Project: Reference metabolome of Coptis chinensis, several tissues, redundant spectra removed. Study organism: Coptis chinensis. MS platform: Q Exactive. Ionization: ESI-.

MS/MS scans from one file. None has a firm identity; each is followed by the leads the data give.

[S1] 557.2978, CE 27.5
56.975/1 59.014/11[C2H3O2-] 71.014/14[C3H3O2-] 73.029/7[C3H5O2-] 83.014/1 85.029/6[C4H5O2-] 101.024/16[C4H5O3-] 101.060/2 113.025/8[C5H5O3-] 133.051/1 159.030/1 161.046/2[C6H9O5-] 169.123/2 171.102/2[C9H15O3-] 233.153/1 249.185/10[C16H25O2-] 267.197/42[C16H27O3-] 275.166/11[C17H23O3-] 293.176/45[C17H25O4-] 539.287/3[C28H43O10- (H2O lost)] 548.440/1 557.296/100[C28H45O11- precursor]
-> Ion C28H45O11-, likely [M-H]- of C28H46O11; structure open. Confidence 0.86.

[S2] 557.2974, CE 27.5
59.014/4 335.224/7[C20H31O4-] 342.045/3 459.151/2 497.276/100[C26H41O9- (C2H4O2 lost)]
-> Ion C28H45O11-, likely [M+CH3COO]- of C26H42O9; structure open. Confidence 0.87.

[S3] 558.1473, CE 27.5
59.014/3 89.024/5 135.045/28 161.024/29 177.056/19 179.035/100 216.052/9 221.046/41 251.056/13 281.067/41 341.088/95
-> Tentative formulas, best first: C23H28NO15- (98% of fragment height). The first would be C23H29NO15 as [M-H]-. Under C23H28NO15-: peaks explained: 341.088 C15H17O9-, 281.067 C13H13O7-, 251.056 C12H11O6-, 221.046 C11H9O5-, 216.052 C8H10NO6-, 179.035 C9H7O4-, 177.056 C10H9O3-, 161.024 C9H5O3-, 135.045 C8H7O2-, 89.024 C3H5O3-.

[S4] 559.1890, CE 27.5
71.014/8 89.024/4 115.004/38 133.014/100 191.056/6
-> Tentative formulas, best first: C21H35O17- (100% of fragment height). Under C21H35O17-: assigned ions: 191.056 C7H11O6-, 133.014 C4H5O5-, 115.004 C4H3O4-, 71.014 C3H3O2-.

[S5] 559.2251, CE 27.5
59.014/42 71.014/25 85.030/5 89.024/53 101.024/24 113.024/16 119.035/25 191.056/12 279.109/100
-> The ion at 279.109 would be the monomer if this is a proton-bound dimer. Low-mass fragments fit 113.024 C5H5O3-, 101.024 C4H5O3-, 89.024 C3H5O3-, 71.014 C3H3O2-, 59.014 C2H3O2-.

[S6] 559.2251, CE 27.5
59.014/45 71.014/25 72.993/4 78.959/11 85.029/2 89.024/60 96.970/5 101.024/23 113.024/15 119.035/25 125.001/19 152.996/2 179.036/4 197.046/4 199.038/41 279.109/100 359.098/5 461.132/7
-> The ion at 279.109 would be the monomer if this is a proton-bound dimer. Low-mass fragments fit 113.024 C5H5O3-, 101.024 C4H5O3-, 89.024 C3H5O3-, 71.014 C3H3O2-, 59.014 C2H3O2-.

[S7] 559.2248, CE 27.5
59.014/19[C2H3O2-] 71.014/32[C3H3O2-] 72.993/5[C2HO3-] 73.029/10[C3H5O2-] 81.035/20[C5H5O-] 85.029/18[C4H5O2-] 89.024/7[C3H5O3-] 99.009/6[C4H3O3-] 99.045/41[C5H7O2-] 101.024/31[C4H5O3-] 113.025/23[C5H5O3-] 119.050/13[C8H7O-] 127.040/3 135.030/19[C4H7O5-] 135.045/11[C8H7O2-] 159.030/2 161.046/20[C6H9O5-] 163.040/46[C9H7O3-] 181.051/66[C9H9O4-] 217.087/11[C13H13O3-] 261.077/6[C14H13O5-] 279.109/100[C11H19O8-]
-> Ion formula probably C22H39O16-. Confidence 0.60.

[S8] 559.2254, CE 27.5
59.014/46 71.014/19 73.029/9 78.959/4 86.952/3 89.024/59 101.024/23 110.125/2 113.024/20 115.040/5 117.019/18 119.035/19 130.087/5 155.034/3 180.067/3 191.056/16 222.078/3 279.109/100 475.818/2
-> The ion at 279.109 would be the monomer if this is a proton-bound dimer. Tentative formulas, best first: C23H35N4O12- (90% of fragment height). Low-mass fragments fit 113.024 C5H5O3-, 101.024 C4H5O3-, 89.024 C3H5O3-, 73.029 C3H5O2-, 71.014 C3H3O2-, 59.014 C2H3O2-.
